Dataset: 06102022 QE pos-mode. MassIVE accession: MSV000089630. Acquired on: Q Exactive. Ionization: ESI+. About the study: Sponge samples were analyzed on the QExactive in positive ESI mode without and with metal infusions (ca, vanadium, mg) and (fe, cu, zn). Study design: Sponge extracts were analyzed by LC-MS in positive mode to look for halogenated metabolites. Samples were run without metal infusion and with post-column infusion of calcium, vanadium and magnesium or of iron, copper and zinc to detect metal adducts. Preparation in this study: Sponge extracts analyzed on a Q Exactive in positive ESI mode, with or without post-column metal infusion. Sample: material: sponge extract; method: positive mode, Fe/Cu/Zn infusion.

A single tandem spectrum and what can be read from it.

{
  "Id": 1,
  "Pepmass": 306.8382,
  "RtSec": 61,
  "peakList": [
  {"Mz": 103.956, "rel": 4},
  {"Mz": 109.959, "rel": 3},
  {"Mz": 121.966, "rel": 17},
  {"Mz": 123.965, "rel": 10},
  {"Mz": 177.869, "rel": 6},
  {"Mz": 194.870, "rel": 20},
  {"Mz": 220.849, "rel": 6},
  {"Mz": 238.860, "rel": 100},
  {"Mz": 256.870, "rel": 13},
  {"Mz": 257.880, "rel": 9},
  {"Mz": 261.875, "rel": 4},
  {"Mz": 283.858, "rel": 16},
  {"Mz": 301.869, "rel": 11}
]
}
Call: Reads as inorganic or metal-containing ion. (p = 0.65)
